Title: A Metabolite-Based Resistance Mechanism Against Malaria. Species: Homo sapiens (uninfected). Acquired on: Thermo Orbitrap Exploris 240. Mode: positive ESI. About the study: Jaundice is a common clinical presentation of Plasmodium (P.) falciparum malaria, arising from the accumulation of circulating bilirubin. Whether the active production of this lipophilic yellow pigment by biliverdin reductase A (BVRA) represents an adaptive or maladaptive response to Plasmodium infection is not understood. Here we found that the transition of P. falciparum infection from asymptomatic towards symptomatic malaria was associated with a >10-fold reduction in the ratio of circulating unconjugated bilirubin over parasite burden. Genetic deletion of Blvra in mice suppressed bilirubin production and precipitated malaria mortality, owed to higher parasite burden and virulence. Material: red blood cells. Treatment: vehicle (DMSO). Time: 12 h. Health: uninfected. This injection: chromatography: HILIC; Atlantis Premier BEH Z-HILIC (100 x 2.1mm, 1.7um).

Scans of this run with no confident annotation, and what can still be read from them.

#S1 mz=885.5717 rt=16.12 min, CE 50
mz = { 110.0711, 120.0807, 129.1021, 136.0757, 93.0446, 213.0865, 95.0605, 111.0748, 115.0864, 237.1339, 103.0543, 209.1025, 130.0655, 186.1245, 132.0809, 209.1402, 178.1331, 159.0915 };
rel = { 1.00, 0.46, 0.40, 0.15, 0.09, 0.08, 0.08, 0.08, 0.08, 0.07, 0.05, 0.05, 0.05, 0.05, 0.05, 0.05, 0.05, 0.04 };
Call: By mass alone: 129.1021 C6H13N2O+, 120.0807 C8H10N+, 110.0711 C5H8N3+. Formula: undetermined. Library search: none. The spectrum may be mixed.

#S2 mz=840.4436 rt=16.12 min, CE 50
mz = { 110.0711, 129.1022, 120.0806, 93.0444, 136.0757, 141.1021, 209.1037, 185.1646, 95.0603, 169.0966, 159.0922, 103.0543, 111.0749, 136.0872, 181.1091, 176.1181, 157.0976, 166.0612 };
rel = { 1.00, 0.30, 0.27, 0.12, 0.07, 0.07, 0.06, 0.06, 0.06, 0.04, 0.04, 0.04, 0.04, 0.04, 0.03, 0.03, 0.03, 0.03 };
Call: By mass alone: 129.1022 C6H13N2O+, 120.0806 C8H10N+, 110.0711 C5H8N3+. Formula: undetermined. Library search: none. The spectrum may be mixed.

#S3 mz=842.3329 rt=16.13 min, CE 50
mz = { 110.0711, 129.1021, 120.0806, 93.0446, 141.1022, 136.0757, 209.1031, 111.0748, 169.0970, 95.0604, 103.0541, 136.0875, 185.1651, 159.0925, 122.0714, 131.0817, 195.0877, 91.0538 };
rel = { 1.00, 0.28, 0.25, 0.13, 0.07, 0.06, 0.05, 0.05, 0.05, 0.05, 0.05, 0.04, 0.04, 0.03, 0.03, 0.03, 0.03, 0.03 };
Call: By mass alone: 129.1021 C6H13N2O+, 120.0806 C8H10N+, 110.0711 C5H8N3+. Formula: undetermined. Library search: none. The spectrum may be mixed.

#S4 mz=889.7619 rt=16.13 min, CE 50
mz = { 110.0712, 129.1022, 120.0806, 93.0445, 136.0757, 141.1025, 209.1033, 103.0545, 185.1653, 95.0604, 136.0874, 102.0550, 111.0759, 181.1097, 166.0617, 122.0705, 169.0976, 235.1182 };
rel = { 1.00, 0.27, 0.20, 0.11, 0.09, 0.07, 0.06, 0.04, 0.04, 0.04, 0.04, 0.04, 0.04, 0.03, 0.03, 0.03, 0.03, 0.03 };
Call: By mass alone: 129.1022 C6H13N2O+, 120.0806 C8H10N+, 110.0712 C5H8N3+. Formula: undetermined. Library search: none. The spectrum may be mixed.

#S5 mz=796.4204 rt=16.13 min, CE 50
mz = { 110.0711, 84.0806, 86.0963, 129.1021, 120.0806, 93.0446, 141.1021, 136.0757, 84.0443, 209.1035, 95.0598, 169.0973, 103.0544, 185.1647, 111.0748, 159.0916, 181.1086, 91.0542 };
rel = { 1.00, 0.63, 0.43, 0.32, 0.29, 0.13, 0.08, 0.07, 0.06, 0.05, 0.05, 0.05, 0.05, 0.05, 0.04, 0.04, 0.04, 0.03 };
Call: By mass alone: 110.0711 C5H8N3+, 86.0963 C5H12N+, 84.0806 C5H10N+. Formula: undetermined. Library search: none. The spectrum may be mixed.

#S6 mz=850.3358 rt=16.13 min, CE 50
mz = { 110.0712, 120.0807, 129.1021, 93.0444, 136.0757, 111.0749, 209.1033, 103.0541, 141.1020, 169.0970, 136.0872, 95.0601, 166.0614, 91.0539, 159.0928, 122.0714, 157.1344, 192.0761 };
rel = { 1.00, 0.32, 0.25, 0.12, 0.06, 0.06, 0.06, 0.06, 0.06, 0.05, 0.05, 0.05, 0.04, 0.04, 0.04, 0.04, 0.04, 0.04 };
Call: By mass alone: 129.1021 C6H13N2O+, 120.0807 C8H10N+, 110.0712 C5H8N3+. Formula: undetermined. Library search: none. The spectrum may be mixed.

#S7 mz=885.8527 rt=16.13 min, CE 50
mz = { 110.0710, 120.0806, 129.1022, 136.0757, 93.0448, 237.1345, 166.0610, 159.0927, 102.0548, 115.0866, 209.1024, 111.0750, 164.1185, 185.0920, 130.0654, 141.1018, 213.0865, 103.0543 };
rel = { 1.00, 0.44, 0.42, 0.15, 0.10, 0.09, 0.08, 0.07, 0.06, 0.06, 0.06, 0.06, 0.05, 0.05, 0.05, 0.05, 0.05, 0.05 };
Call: By mass alone: 129.1022 C6H13N2O+, 120.0806 C8H10N+, 110.0710 C5H8N3+. Formula: undetermined. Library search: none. The spectrum may be mixed.

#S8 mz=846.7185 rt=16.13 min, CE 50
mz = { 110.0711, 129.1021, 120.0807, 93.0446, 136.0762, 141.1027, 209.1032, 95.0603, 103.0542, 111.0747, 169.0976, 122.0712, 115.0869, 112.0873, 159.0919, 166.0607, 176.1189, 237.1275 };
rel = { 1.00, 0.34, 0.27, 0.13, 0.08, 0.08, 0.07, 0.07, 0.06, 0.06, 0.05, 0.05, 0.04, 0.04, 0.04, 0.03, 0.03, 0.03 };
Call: By mass alone: 129.1021 C6H13N2O+, 120.0807 C8H10N+, 110.0711 C5H8N3+. Formula: undetermined. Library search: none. The spectrum may be mixed.

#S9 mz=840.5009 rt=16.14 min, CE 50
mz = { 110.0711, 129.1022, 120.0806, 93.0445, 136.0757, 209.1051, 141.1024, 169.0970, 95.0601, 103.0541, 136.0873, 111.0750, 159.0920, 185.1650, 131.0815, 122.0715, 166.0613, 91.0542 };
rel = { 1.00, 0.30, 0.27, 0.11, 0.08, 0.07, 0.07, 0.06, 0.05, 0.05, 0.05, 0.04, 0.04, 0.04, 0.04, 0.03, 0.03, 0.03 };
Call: By mass alone: 129.1022 C6H13N2O+, 120.0806 C8H10N+, 110.0711 C5H8N3+. Formula: undetermined. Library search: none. The spectrum may be mixed.

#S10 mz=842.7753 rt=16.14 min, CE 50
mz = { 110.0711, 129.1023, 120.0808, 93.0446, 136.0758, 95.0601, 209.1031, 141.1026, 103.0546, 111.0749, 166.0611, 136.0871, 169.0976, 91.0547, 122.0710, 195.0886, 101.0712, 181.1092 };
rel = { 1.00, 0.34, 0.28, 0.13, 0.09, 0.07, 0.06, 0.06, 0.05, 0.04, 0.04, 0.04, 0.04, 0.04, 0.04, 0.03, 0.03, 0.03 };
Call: By mass alone: 129.1023 C6H13N2O+, 120.0808 C8H10N+, 110.0711 C5H8N3+. Formula: undetermined. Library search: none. The spectrum may be mixed.

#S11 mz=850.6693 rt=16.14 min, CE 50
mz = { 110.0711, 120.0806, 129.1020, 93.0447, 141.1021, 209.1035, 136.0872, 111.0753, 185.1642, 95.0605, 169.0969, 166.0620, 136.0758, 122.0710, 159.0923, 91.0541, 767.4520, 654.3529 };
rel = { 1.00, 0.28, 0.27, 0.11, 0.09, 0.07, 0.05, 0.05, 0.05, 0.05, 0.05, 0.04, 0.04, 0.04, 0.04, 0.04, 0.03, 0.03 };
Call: By mass alone: 129.1020 C6H13N2O+, 120.0806 C8H10N+, 110.0711 C5H8N3+. Formula: undetermined. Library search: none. The spectrum may be mixed.

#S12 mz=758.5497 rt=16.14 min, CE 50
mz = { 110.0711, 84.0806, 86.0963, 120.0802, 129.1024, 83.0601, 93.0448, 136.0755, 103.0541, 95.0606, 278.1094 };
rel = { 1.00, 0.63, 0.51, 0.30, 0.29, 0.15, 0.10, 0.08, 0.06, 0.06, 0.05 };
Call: By mass alone: 110.0711 C5H8N3+, 86.0963 C5H12N+, 84.0806 C5H10N+. Formula: undetermined. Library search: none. The spectrum may be mixed.

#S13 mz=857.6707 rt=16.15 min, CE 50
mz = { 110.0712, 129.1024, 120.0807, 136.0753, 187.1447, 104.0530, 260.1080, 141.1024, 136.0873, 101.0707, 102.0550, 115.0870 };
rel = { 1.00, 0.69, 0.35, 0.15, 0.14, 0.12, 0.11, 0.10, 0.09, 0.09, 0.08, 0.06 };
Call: By mass alone: 129.1024 C6H13N2O+, 120.0807 C8H10N+, 110.0712 C5H8N3+. Formula: undetermined. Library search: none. The spectrum may be mixed.

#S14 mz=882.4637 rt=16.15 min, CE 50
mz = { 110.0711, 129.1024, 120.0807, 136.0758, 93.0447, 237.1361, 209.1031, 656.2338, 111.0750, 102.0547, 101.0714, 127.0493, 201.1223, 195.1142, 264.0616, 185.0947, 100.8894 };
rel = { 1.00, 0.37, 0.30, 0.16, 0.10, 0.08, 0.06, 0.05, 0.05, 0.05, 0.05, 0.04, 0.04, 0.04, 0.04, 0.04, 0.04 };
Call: By mass alone: 129.1024 C6H13N2O+, 120.0807 C8H10N+, 110.0711 C5H8N3+. Formula: undetermined. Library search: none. The spectrum may be mixed.

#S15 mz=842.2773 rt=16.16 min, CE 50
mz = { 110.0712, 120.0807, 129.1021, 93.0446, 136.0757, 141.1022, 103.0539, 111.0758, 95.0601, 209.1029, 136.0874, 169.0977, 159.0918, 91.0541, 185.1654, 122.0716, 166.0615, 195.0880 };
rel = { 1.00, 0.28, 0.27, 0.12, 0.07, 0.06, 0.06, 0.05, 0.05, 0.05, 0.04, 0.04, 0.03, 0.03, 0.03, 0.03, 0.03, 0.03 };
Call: By mass alone: 129.1021 C6H13N2O+, 120.0807 C8H10N+, 110.0712 C5H8N3+. Formula: undetermined. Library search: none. The spectrum may be mixed.

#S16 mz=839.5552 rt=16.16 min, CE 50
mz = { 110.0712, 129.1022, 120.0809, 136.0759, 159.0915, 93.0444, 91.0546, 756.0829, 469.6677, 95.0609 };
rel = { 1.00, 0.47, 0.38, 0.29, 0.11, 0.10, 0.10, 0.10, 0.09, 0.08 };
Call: By mass alone: 129.1022 C6H13N2O+, 120.0809 C8H10N+, 110.0712 C5H8N3+. Formula: undetermined. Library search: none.

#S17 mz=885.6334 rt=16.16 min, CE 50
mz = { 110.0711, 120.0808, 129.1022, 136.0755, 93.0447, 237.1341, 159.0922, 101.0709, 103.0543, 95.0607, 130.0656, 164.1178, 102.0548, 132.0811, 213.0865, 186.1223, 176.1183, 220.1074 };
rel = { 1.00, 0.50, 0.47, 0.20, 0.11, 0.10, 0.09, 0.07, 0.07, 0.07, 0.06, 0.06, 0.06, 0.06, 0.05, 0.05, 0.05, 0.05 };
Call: By mass alone: 129.1022 C6H13N2O+, 120.0808 C8H10N+, 110.0711 C5H8N3+. Formula: undetermined. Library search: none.

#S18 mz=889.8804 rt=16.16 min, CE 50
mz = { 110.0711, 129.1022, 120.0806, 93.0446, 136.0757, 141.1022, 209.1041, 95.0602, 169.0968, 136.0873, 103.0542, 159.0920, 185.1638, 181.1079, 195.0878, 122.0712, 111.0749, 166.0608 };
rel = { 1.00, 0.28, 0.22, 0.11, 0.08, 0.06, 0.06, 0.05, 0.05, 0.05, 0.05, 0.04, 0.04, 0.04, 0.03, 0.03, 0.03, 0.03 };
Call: By mass alone: 129.1022 C6H13N2O+, 120.0806 C8H10N+, 110.0711 C5H8N3+. Formula: undetermined. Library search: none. The spectrum may be mixed.

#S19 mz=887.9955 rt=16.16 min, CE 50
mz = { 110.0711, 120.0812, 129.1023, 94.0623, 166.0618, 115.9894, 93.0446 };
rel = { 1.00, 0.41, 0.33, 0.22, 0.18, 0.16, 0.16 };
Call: By mass alone: 129.1023 C6H13N2O+, 110.0711 C5H8N3+, 93.0446 C5H5N2+. Formula: undetermined. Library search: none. The spectrum may be mixed.

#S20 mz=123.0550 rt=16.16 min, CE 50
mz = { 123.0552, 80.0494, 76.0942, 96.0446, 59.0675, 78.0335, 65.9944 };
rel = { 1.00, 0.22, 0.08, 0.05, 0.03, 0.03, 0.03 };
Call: Losses from the precursor: HCN to 96.0446, HNCO to 80.0494, CH3NO to 78.0335. Peaks explained: 96.0446 C5H6NO+, 80.0494 C5H6N+, 78.0335 C5H4N+. [M+H]+ of C6H6N2O; a weak lead is Nicotinamide, NC(=O)c1cccnc1 or something close to it.
Structure candidates for C6H6N2O [M+H]+, most likely first: 0.42 Nicotinamide, NC(=O)c1cccnc1; 0.05 Isonicotinamide, NC(=O)c1ccncc1; 0.53 none of these

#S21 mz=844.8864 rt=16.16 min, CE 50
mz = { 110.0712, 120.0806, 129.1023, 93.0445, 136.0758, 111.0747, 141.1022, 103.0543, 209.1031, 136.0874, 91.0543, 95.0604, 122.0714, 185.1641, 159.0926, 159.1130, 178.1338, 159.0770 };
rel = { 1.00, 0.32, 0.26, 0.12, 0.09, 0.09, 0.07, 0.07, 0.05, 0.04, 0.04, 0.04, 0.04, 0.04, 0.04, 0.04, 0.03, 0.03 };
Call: By mass alone: 129.1023 C6H13N2O+, 120.0806 C8H10N+, 110.0712 C5H8N3+. Formula: undetermined. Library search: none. The spectrum may be mixed.

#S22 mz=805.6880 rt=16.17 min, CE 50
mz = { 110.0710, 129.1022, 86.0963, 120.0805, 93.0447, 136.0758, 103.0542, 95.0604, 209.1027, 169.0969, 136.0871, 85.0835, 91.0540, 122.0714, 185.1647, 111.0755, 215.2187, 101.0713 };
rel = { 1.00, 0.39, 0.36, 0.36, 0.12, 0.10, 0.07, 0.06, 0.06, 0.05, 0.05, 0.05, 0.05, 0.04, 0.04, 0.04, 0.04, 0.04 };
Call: By mass alone: 129.1022 C6H13N2O+, 110.0710 C5H8N3+, 86.0963 C5H12N+. Formula: undetermined. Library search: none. The spectrum may be mixed.

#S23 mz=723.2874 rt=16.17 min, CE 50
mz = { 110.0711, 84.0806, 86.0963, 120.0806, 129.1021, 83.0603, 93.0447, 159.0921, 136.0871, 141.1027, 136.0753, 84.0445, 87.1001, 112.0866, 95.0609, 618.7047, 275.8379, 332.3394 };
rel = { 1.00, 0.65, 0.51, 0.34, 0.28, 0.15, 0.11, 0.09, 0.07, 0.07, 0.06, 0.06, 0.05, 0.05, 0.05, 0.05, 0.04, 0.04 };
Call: By mass alone: 110.0711 C5H8N3+, 86.0963 C5H12N+, 84.0806 C5H10N+. Formula: undetermined. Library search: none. The spectrum may be mixed.

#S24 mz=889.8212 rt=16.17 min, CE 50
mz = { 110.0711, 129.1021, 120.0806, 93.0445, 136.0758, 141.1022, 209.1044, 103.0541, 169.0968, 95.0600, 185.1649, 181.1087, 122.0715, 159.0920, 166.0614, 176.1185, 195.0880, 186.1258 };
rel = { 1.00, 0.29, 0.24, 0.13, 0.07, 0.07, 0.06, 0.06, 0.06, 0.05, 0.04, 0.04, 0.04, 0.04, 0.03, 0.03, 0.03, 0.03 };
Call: By mass alone: 129.1021 C6H13N2O+, 120.0806 C8H10N+, 110.0711 C5H8N3+. Formula: undetermined. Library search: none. The spectrum may be mixed.

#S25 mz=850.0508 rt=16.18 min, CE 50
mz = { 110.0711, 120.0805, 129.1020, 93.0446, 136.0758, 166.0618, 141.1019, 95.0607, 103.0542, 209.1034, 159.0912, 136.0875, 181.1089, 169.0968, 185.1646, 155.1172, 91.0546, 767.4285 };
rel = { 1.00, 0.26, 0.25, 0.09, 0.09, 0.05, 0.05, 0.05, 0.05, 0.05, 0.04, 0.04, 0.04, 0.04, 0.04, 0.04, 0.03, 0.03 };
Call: By mass alone: 129.1020 C6H13N2O+, 120.0805 C8H10N+, 110.0711 C5H8N3+. Formula: undetermined. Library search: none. The spectrum may be mixed.
